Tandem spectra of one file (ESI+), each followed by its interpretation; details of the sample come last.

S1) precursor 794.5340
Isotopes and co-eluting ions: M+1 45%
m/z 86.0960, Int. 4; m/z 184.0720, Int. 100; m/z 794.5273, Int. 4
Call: Likely the lipid PC 36:6;O (C44H76NO9P, [M+H]+). Confidence 0.87. Elutes at 7.4 min. Collision energy 27.
Peak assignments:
  86.0960: C5H12N+
  184.0720: C5H15NO4P+
  794.5273: precursor

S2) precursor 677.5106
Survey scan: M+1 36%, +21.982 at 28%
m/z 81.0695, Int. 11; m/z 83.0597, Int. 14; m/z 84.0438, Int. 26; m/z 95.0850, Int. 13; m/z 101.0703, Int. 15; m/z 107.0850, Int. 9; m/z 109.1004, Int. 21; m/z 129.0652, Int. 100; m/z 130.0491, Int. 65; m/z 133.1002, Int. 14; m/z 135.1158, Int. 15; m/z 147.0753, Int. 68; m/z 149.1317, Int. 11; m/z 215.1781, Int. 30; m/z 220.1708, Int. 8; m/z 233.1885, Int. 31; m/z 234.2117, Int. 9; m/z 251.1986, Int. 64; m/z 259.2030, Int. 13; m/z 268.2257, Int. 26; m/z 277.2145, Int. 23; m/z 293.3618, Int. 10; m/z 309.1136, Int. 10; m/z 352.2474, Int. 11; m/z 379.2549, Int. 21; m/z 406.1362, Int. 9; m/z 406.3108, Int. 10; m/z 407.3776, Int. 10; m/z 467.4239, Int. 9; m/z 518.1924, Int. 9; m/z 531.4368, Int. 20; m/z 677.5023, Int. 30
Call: Ion C39H69N2O7+, likely [M+H]+ of C39H68N2O7; structure open. Confidence 0.79. Elutes at 7.4 min. Collision energy 27.
Peak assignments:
  81.0695: C6H9+
  83.0597: C4H7N2+
  84.0438: C4H6NO+
  95.0850: C7H11+
  101.0703: C4H9N2O+
  107.0850: C8H11+
  109.1004: C8H13+
  129.0652: C5H9N2O2+
  130.0491: C5H8NO3+
  133.1002: C10H13+
  135.1158: C10H15+
  147.0753: C5H11N2O3+
  149.1317: C11H17+
  215.1781: C16H23+
  233.1885: C16H25O+
  251.1986: C16H27O2+
  268.2257: C16H30NO2+
  277.2145: C18H29O2+
  352.2474: C20H34NO4+
  531.4368: C34H59O4+
  677.5023: precursor

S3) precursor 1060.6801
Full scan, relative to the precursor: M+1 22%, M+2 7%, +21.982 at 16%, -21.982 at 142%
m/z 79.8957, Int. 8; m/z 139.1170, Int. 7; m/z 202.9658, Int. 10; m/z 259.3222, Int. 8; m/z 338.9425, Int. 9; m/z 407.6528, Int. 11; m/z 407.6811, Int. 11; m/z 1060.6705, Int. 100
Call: Ion formula probably C53H93N7NaO13+. The selected precursor is its M+2 isotope peak. Elutes at 7.4 min. Collision energy 27.

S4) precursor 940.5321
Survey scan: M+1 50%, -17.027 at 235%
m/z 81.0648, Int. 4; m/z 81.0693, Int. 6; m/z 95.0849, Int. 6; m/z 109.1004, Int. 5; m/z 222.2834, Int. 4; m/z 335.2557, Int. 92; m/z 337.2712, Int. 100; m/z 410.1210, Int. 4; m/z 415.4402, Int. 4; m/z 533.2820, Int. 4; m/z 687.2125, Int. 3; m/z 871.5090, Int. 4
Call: Ion formula probably C45H84NO15P2+. This ion alone may not settle the call. Confidence 0.80. Elutes at 7.4 min. Collision energy 27.
Peak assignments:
  81.0693: C6H9+
  95.0849: C7H11+
  109.1004: C8H13+
  335.2557: C21H35O3+
  337.2712: C21H37O3+

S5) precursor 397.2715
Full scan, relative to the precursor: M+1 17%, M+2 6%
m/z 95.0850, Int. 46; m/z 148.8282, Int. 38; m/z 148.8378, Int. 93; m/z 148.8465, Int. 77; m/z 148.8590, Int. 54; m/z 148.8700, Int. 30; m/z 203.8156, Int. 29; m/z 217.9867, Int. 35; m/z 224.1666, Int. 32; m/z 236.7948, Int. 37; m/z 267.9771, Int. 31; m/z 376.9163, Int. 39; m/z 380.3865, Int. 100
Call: Ion formula C21H42KO4+; adduct and structure open. This ion alone may not settle the call. Much of the strong signal is not assigned to this ion. Elutes at 7.4 min. Collision energy 27.

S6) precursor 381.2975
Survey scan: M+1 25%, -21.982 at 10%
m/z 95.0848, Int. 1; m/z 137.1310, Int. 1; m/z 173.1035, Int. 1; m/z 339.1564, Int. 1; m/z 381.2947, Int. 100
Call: Ion formula C21H42NaO4+; adduct and structure open. This ion alone may not settle the call. Elutes at 7.4 min. Collision energy 27.

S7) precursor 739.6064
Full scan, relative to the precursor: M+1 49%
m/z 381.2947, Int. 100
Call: Ion formula probably C42H84NaO8+. This scan alone may not settle the call. Confidence 0.79. Elutes at 7.4 min. Collision energy 27.
Peak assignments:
  381.2947: C21H42NaO4+

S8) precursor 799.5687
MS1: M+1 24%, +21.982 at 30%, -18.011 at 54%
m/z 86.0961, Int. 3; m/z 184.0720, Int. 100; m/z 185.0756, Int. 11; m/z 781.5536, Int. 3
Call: Likely the lipid PC 36:4;O (C44H80NO9P, [M+H]+). The selected precursor is its M+1 isotope peak. Confidence 0.75. Elutes at 7.5 min. Collision energy 27.

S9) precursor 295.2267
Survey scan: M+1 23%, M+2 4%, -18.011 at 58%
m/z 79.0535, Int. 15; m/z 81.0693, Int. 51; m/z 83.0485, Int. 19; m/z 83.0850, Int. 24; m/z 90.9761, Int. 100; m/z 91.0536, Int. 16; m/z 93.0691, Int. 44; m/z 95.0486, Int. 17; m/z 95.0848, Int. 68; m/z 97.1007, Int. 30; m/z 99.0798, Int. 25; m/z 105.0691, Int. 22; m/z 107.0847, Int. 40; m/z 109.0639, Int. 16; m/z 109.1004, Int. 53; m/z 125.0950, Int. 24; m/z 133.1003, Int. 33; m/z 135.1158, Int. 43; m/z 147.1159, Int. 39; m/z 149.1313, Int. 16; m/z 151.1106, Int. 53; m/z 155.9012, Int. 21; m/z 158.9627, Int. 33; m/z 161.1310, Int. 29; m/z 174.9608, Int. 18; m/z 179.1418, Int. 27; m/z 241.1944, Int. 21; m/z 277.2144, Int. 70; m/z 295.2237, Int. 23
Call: Ion formula C18H31O3+; adduct and structure open. Confidence 1.00. Elutes at 7.5 min. Collision energy 27.
Peak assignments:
  79.0535: C6H7+
  81.0693: C6H9+
  83.0485: C5H7O+
  83.0850: C6H11+
  91.0536: C7H7+
  93.0691: C7H9+
  95.0486: C6H7O+
  95.0848: C7H11+
  97.1007: C7H13+
  99.0798: C6H11O+
  105.0691: C8H9+
  107.0847: C8H11+
  109.0639: C7H9O+
  109.1004: C8H13+
  125.0950: C8H13O+
  133.1003: C10H13+
  135.1158: C10H15+
  147.1159: C11H15+
  149.1313: C11H17+
  151.1106: C10H15O+
  161.1310: C12H17+
  179.1418: C12H19O+
  241.1944: C18H25+ (3 H2O lost)
  277.2144: C18H29O2+ (H2O lost)
  295.2237: precursor

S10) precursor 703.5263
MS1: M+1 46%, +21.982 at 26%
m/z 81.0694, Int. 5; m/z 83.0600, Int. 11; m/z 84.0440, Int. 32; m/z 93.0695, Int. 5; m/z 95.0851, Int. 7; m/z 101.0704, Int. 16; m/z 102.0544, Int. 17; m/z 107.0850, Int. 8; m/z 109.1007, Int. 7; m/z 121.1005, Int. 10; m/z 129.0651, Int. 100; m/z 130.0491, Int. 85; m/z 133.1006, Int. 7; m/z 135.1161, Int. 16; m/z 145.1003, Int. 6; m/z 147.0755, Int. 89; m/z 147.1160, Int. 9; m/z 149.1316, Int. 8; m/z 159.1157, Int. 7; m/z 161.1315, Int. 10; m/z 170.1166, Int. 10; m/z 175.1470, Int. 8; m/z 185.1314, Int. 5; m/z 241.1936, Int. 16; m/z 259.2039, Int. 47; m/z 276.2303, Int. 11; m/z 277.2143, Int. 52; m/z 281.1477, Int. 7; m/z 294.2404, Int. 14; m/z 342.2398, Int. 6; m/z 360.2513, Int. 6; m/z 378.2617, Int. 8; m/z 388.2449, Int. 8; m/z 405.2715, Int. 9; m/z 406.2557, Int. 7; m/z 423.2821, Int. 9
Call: Ion C41H71N2O7+, likely [M+H]+ of C41H70N2O7; structure open. This ion alone may not settle the call. Confidence 0.72. Elutes at 7.5 min. Collision energy 27.
Peak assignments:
  81.0694: C6H9+
  83.0600: C4H7N2+
  84.0440: C4H6NO+
  93.0695: C7H9+
  95.0851: C7H11+
  101.0704: C4H9N2O+
  102.0544: C4H8NO2+
  107.0850: C8H11+
  109.1007: C8H13+
  121.1005: C9H13+
  129.0651: C5H9N2O2+
  130.0491: C5H8NO3+
  133.1006: C10H13+
  135.1161: C10H15+
  145.1003: C11H13+
  147.0755: C5H11N2O3+
  147.1160: C11H15+
  149.1316: C11H17+
  159.1157: C12H15+
  161.1315: C12H17+
  170.1166: C9H16NO2+
  175.1470: C13H19+
  185.1314: C14H17+
  241.1936: C18H25+
  259.2039: C18H27O+
  276.2303: C18H30NO+
  277.2143: C18H29O2+
  281.1477: C14H21N2O4+
  294.2404: C18H32NO2+
  342.2398: C22H32NO2+
  360.2513: C22H34NO3+
  378.2617: C22H36NO4+
  388.2449: C23H34NO4+
  405.2715: C23H37N2O4+
  406.2557: C23H36NO5+
  423.2821: C23H39N2O5+

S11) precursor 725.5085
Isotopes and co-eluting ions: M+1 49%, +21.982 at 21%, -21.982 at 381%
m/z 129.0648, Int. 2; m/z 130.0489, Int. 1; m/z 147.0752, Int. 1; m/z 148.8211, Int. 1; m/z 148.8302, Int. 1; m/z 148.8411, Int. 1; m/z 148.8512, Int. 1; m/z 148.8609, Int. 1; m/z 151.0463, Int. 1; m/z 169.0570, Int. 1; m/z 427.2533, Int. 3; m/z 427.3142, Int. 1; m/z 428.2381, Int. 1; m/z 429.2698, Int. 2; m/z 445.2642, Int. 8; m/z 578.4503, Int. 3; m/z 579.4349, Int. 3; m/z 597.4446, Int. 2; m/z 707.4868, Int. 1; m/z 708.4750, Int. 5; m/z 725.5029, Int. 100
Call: Ion C41H70N2NaO7+, likely [M+Na]+ of C41H70N2O7; structure open. Confidence 0.76. Elutes at 7.5 min. Collision energy 27.
Peak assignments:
  129.0648: C5H9N2O2+
  130.0489: C5H8NO3+
  147.0752: C5H11N2O3+
  151.0463: C5H8N2NaO2+
  169.0570: C5H10N2NaO3+
  427.2533: C23H36N2NaO4+
  427.3142: C23H43N2O5+
  428.2381: C23H35NNaO5+
  429.2698: C23H38N2NaO4+
  445.2642: C23H38N2NaO5+
  578.4503: C36H61NNaO3+
  708.4750: C41H67NNaO7+ (NH3 lost)
  725.5029: precursor

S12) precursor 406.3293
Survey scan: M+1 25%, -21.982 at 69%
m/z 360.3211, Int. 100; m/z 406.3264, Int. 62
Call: Ion formula C23H45NNaO3+; adduct and structure open. This scan alone may not settle the call. Confidence 0.90. Elutes at 7.5 min. Collision energy 27.
Peak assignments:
  360.3211: C22H43NNaO+ (CH2O2 lost)
  406.3264: precursor
Structure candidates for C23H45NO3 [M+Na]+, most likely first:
  Serinolamide A, CCCCCCCCCCCCCC=CCCC(=O)N(C)C(CO)COC, p=0.09
  11-(dodecanoylamino)undecanoic acid, CCCCCCCCCCCC(=O)NCCCCCCCCCCC(=O)O, p=0.03
  not listed, p=0.88

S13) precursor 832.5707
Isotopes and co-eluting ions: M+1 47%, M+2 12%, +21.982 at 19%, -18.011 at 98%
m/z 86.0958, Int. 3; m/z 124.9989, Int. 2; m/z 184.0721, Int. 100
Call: Ion formula probably C44H83NO11P+. Likely class: Glycerophospholipids. Confidence 0.72. Elutes at 7.5 min. Collision energy 27.
Peak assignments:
  184.0721: C5H15NO4P+

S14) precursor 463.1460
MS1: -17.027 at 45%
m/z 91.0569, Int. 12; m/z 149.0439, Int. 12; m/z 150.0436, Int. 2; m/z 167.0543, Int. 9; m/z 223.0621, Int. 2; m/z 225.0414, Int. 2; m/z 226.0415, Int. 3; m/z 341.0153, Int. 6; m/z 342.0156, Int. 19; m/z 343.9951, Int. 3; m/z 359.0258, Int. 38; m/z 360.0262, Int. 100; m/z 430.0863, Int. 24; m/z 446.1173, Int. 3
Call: Likely siloxane background ion. This scan alone may not settle the call. Confidence 0.93. Elutes at 7.5 min. Collision energy 27.

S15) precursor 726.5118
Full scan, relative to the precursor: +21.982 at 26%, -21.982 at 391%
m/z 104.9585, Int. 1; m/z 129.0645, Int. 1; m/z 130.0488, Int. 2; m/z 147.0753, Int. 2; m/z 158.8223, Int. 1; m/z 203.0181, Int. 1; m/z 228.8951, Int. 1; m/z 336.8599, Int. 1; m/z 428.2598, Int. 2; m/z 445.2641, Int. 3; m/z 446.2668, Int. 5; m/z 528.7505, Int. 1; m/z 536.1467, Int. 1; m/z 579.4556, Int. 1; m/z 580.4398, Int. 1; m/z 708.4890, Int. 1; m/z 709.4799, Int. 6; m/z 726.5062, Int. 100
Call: Ion formula probably C41H70N2NaO7+. The selected precursor is its M+1 isotope peak. Elutes at 7.5 min. Collision energy 27.

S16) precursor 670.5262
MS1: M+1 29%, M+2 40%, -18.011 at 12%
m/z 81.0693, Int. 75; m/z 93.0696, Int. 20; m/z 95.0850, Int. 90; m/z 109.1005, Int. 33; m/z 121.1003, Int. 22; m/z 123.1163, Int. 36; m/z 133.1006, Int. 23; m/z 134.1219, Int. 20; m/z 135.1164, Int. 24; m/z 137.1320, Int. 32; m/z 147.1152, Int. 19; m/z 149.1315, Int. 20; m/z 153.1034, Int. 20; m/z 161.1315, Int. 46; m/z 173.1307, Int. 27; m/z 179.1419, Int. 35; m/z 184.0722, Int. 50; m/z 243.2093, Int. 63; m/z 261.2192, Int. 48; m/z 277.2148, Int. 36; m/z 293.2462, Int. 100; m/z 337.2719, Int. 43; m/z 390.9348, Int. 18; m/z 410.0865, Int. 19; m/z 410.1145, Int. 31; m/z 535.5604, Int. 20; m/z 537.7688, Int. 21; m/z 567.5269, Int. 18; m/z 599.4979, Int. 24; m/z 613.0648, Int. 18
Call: Ranked ion formulas (unconfirmed): C38H72NO8+ 0.62. Top candidate: [M+H]+ of C38H71NO8. If C38H72NO8+: main product ions: 337.2719 C21H37O3+, 293.2462 C19H33O2+, 277.2148 C18H29O2+, 261.2192 C18H29O+, 243.2093 C18H27+, 179.1419 C12H19O+, 173.1307 C13H17+, 161.1315 C12H17+, 149.1315 C11H17+, 147.1152 C11H15+, 137.1320 C10H17+, 135.1164 C10H15+, 133.1006 C10H13+, 123.1163 C9H15+, 121.1003 C9H13+, 109.1005 C8H13+, 95.0850 C7H11+, 93.0696 C7H9+, 81.0693 C6H9+. Elutes at 7.6 min. Collision energy 27.

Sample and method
Sample origin: Helicoverpa armigera
MS platform: Thermo Fusion Tribrid Orbitrap
Time: early response (0.5-6 h)
Material: whole larvae
Method: positive mode
Medium: artificial diet
Treatment: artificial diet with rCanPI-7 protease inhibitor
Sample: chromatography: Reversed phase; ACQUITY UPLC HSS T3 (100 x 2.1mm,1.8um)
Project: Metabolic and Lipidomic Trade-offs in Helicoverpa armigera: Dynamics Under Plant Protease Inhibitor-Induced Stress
